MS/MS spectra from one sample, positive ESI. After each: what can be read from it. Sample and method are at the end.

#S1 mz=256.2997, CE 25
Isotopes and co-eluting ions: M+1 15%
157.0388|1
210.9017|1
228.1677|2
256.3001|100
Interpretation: Tentative composition C17H38N+. It comes off at 2.0 min.

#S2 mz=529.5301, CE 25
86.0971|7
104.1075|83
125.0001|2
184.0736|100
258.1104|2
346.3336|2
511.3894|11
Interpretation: By mass alone: 104.1075 C5H14NO+, 86.0971 C5H12N+. Commonly read as 104.1075 (choline), though other structures fit. No formula scored well. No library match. The spectrum may be mixed. It comes off at 1.9 min.

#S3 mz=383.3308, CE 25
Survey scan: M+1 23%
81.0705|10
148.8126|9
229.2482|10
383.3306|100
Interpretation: Tentative composition C27H43O+. It comes off at 2.1 min.

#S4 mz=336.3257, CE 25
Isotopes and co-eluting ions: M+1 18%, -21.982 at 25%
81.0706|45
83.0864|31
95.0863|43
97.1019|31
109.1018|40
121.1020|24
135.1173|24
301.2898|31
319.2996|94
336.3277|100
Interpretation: The ion is C22H42NO+. It comes off at 1.9 min.
Assigned peaks: 336.3277: precursor; 301.2898: C22H37+ (loss of H2O + NH3); 135.1173: C10H15+; 121.1020: C9H13+; 109.1018: C8H13+; 97.1019: C7H13+; 95.0863: C7H11+; 83.0864: C6H11+; 81.0706: C6H9+

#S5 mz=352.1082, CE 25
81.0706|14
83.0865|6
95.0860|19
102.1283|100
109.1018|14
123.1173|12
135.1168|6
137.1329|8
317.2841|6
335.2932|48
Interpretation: By mass alone: 137.1329 C10H17+, 123.1173 C9H15+, 109.1018 C8H13+, 102.1283 C6H16N+, 95.0860 C7H11+, 83.0865 C6H11+, 81.0706 C6H9+. No formula scored well. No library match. The spectrum may be mixed. It comes off at 2.1 min.

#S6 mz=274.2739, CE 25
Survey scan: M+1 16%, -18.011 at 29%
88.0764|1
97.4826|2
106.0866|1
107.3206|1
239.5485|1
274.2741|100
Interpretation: The ion is C16H36NO2+. A better scan would help confirm this. It comes off at 2.1 min.

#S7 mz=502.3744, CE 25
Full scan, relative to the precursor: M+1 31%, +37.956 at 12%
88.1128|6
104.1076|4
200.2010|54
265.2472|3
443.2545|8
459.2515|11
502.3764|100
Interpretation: Tentative composition C27H52NO7+. The call may need more than this one scan. It comes off at 2.0 min.
Assigned peaks: 502.3764: precursor; 200.2010: C12H26NO+

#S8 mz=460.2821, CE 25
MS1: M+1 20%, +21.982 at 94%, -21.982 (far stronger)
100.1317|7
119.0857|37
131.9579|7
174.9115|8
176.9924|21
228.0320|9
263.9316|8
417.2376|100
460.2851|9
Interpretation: Tentative composition C21H44NNaO6P+. Another ion of the same compound would help confirm this. It comes off at 2.1 min.

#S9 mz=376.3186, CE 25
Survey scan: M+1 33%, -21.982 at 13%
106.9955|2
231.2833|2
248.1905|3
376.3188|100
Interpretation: The ion is C22H43NNaO2+. Another ion of the same compound would help confirm this. It comes off at 1.8 min.

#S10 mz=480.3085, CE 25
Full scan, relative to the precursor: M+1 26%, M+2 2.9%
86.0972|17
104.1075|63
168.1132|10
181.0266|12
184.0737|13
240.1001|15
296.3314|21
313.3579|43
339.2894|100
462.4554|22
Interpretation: The ion is C23H47NO7P+. It comes off at 2.0 min.

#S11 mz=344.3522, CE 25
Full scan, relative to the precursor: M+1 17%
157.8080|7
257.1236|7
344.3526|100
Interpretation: The ion is C21H46NO2+. A better scan would help confirm this. It comes off at 2.1 min.

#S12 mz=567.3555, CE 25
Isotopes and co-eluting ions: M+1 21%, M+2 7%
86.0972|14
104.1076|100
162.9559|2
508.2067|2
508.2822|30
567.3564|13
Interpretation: By mass alone: 104.1076 C5H14NO+, 86.0972 C5H12N+. Commonly read as 104.1076 (choline), though other structures fit. No formula scored well. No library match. It comes off at 1.8 min.

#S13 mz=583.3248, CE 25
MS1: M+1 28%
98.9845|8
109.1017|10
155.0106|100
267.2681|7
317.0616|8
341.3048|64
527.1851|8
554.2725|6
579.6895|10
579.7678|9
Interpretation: By mass alone: 109.1017 C8H13+. No formula scored well. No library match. It comes off at 1.9 min.

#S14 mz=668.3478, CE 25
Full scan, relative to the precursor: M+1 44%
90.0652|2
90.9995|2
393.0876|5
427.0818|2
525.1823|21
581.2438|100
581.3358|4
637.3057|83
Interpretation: Ranked ion formulas (unconfirmed): C34H54NO10S+ (87% of fragment height). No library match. It comes off at 2.0 min.

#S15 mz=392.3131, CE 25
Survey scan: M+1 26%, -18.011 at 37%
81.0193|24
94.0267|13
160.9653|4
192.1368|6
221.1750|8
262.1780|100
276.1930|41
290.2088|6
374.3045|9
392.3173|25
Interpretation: Ranked ion formulas (unconfirmed): C19H42N3O5+ (77% of fragment height). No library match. It comes off at 1.9 min.

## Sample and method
Sample origin: Homo sapiens
Acquired on: Thermo Q Exactive Orbitrap
Run details: method: positive ion mode; medium: DMEM with 10% fetal bovine serum; strain: RCC4; extract: methanol-chloroform lipid extraction; genotype: STBD1 knockdown (shSTBD1); material: renal cancer cells
Project: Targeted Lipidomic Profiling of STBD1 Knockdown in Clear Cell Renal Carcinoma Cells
